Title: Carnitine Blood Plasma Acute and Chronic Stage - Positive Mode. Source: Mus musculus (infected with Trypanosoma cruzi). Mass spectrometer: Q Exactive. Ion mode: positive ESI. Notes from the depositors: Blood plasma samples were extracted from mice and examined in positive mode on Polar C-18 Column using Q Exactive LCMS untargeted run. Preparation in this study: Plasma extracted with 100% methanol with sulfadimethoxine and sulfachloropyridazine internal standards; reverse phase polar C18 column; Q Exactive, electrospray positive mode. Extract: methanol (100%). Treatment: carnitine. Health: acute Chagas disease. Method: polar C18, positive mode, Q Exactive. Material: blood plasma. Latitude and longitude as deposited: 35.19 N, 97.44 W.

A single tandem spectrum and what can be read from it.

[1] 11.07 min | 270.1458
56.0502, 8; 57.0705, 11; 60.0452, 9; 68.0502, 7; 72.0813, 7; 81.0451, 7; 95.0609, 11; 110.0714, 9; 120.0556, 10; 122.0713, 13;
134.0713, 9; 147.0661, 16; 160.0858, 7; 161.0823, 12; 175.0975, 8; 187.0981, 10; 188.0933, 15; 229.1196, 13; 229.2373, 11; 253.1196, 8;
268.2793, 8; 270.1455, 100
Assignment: Tentative composition C13H16N7+. A better scan would help confirm this. Confidence 0.66.
Peaks: 270.1455: C13H16N7+ (precursor); 253.1196: C13H13N6+ loss of NH3; 229.1196: C11H13N6+ loss of C2H3N; 188.0933: C9H10N5+ loss of C4H6N2; 187.0981: C10H11N4+ loss of C3H5N3; 175.0975: C9H11N4+ loss of C4H5N3; 161.0823: C8H9N4+ loss of C5H7N3; 147.0661: C7H7N4+ loss of C6H9N3; 134.0713: C7H8N3+ loss of C6H8N4; 122.0713: C6H8N3+ loss of C7H8N4; 120.0556: C6H6N3+ loss of C7H10N4; 110.0714: C5H8N3+ loss of C8H8N4; 95.0609: C5H7N2+ loss of C8H9N5; 81.0451: C4H5N2+ loss of C9H11N5; 72.0813: C4H10N+ loss of C9H6N6; 68.0502: C4H6N+; 57.0705: C4H9+; 56.0502: C3H6N+
